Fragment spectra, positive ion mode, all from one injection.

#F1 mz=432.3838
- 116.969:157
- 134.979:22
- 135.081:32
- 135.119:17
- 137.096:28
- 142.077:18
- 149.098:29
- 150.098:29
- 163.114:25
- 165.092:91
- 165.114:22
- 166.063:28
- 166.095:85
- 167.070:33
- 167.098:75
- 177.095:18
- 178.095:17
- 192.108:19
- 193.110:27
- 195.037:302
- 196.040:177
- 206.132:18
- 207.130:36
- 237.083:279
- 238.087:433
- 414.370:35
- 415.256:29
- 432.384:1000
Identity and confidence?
Fragments with one fitting formula: 165.092 C10H13O2+, 135.081 C9H11O+. Eluted at 682 s.

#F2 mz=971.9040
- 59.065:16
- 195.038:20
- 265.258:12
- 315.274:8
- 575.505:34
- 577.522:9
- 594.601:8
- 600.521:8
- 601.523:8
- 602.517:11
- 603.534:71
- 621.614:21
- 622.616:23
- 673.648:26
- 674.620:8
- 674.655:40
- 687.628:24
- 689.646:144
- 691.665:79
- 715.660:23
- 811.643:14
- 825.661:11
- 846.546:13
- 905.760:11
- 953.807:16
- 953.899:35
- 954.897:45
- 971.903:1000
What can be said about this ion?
Ion formula probably C63H119O6+. Eluted at 695 s.

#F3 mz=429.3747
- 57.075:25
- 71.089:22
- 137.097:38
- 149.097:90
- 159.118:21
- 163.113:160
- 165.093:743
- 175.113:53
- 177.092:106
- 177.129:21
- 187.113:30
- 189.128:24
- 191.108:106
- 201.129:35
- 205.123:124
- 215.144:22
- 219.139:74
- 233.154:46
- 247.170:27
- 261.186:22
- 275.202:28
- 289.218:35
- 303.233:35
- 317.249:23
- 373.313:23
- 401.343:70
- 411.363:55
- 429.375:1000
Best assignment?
Composition C29H49O2+; not identified further. Eluted at 681 s.

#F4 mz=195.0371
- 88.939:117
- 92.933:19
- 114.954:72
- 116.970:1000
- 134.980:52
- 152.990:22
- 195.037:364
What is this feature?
Likely inorganic or metal-containing ion. Eluted at 659 s.

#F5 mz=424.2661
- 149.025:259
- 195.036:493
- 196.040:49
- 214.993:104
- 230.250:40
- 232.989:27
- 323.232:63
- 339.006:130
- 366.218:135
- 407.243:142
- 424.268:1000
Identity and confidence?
No confident match or formula. Eluted at 835 s.

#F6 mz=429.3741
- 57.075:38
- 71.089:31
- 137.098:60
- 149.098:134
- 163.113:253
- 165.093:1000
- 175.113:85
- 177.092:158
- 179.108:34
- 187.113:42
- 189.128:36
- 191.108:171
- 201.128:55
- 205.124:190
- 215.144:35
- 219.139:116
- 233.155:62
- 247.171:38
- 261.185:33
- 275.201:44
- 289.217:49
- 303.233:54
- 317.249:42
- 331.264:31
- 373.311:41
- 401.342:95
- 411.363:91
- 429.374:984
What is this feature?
Composition C29H49O2+; not identified further. May be an in-source fragment. Eluted at 657 s.

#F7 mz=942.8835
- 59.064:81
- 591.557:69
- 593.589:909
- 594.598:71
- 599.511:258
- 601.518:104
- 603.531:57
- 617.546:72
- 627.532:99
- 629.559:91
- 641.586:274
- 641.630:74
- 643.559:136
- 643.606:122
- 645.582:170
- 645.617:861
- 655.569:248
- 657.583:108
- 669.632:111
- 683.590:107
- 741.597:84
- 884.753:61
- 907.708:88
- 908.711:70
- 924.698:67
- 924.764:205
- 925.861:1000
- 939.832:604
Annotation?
Ion formula probably C61H116NO5+. Eluted at 678 s.

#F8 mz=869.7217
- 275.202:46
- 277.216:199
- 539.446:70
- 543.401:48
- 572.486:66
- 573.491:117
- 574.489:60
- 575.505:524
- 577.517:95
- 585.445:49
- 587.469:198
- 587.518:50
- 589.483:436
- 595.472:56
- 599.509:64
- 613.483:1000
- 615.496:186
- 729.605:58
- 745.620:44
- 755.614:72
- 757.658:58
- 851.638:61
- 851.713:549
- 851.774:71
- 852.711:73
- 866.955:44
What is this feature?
Ion formula probably C55H97O7+. Eluted at 664 s.

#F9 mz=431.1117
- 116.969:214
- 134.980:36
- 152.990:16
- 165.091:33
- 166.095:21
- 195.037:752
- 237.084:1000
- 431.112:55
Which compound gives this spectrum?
Ranked ion formulas (unconfirmed): C17H23N2O9S+ (score 0.36, explains 84%). Eluted at 654 s.

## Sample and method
Source given for the study: Homo sapiens/Rattus norvegicus
Method: QTOF positive mode
Title: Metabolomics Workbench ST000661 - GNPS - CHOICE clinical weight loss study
